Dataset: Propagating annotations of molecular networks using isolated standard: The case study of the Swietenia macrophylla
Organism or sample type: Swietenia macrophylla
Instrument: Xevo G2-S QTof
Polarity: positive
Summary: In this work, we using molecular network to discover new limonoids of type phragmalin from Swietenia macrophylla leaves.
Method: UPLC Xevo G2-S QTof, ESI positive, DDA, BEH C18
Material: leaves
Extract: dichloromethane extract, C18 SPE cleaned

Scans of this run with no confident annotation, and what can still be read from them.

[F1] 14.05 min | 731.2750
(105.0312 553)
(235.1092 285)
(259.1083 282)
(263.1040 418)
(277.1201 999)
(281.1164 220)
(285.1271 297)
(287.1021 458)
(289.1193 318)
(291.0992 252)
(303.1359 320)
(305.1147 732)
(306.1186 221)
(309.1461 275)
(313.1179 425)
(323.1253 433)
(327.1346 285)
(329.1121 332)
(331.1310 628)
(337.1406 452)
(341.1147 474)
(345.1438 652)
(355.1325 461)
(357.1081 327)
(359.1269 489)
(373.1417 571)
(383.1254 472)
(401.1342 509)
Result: Ion formula probably C40H43O13+. Another ion of the same compound would help confirm this.

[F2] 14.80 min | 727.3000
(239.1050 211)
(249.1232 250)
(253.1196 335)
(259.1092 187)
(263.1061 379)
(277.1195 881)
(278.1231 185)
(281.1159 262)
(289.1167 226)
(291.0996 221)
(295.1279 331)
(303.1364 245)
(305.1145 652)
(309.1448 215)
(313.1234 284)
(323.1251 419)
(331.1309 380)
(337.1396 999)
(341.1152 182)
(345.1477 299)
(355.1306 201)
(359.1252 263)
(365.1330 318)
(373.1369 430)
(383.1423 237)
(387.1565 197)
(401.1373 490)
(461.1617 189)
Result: Ion formula probably C38H47O14+. A better scan would help confirm this.

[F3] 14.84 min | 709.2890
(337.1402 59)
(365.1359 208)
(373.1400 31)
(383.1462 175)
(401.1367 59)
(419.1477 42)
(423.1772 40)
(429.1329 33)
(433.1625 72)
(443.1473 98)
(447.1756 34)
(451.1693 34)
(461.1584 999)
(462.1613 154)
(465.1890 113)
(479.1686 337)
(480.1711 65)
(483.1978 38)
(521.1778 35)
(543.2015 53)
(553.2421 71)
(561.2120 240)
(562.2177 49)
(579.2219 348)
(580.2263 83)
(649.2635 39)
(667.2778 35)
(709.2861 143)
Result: Ion formula probably C38H45O13+. Another ion of the same compound would help confirm this.

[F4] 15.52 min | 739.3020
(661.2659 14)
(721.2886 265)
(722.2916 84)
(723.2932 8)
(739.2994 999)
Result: Ion formula probably C39H47O14+.

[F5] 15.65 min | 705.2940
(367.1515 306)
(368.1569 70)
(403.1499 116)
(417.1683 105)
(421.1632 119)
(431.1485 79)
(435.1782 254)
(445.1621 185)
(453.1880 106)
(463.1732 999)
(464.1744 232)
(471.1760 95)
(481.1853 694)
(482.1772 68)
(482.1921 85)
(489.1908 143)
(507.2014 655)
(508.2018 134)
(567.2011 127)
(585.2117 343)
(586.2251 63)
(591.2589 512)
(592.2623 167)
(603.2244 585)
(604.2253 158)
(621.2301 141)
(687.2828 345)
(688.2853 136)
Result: Composition C39H45O12+; not identified further. A better scan would help confirm this.

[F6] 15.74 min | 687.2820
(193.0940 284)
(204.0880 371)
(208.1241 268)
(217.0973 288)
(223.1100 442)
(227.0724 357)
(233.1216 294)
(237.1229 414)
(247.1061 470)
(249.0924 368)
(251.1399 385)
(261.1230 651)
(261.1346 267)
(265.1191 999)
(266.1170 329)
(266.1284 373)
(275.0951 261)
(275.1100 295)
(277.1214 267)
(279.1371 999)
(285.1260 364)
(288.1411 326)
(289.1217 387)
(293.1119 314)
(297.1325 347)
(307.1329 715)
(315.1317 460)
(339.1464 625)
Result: Ion formula probably C39H43O11+. Another ion of the same compound would help confirm this.

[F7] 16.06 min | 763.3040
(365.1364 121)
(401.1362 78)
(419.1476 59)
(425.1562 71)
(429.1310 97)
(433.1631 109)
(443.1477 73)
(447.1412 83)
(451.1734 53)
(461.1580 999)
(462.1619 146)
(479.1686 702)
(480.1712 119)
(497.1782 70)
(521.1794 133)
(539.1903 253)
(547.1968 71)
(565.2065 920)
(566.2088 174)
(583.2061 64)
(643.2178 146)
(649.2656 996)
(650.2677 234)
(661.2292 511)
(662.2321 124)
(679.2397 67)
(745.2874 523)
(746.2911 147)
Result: Ion formula probably C41H47O14+. A better scan would help confirm this.

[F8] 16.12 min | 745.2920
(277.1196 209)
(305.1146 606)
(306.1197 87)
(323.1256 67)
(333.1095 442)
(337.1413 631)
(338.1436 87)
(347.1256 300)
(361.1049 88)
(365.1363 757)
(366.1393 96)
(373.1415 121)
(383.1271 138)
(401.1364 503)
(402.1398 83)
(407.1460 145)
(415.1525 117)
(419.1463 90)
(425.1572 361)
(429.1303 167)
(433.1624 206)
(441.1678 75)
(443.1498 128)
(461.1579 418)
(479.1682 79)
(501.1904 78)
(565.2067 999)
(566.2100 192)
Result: Ion formula probably C41H45O13+. Another ion of the same compound would help confirm this.

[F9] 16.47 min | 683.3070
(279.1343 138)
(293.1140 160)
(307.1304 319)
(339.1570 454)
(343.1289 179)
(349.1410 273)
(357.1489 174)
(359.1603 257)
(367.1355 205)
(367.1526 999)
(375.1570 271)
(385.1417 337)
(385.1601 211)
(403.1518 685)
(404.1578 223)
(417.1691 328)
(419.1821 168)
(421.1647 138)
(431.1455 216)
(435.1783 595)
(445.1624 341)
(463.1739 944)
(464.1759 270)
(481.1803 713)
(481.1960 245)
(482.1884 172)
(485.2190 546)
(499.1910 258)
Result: Ion formula probably C37H47O12+. A better scan would help confirm this.

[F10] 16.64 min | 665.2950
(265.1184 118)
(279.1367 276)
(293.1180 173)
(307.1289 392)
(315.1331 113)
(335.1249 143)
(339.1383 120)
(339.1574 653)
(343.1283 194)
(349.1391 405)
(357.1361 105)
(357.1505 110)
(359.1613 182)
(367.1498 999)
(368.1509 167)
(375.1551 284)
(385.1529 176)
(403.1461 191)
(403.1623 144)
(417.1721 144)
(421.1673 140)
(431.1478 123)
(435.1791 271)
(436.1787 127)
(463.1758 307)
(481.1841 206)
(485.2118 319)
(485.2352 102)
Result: Ion formula probably C37H45O11+. Another ion of the same compound would help confirm this.

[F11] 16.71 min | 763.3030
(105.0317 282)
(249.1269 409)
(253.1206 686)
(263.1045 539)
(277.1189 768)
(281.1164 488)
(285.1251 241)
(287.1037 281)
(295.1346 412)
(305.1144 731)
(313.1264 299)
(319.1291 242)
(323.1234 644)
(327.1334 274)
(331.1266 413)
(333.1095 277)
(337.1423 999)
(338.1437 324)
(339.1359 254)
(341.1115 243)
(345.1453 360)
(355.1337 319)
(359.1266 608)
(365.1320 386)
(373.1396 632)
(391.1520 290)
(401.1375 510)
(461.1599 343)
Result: Ion formula probably C41H47O14+. A better scan would help confirm this.

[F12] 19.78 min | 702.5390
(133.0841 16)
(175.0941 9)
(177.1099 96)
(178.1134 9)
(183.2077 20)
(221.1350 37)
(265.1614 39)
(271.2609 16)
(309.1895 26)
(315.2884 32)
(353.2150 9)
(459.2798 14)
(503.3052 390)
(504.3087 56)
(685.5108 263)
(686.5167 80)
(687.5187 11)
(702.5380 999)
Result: Ion formula probably C35H76NO12+.
Possible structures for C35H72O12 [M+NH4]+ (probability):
CCCCCCCCCCCCCOCCOCCOCCOCCOCCOCCOCCOCCOCCOCCOCCO, p=0.13
CCCCCCCCCCCC(C)OCCOCCOCCOCCOCCOCCOCCOCCOCCOCCOCCO (in silico), p=0.08
something else, p=0.79

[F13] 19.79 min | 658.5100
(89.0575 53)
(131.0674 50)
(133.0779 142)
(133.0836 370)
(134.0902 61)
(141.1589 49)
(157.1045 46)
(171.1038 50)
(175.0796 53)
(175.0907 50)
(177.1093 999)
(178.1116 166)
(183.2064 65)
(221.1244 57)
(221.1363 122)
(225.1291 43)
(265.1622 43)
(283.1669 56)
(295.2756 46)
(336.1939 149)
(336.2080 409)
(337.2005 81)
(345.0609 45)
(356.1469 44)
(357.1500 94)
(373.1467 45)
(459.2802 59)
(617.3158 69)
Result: Ion formula probably C33H72NO11+. The call may need more than this one scan. Some main peaks are unassigned, so the spectrum may be mixed.
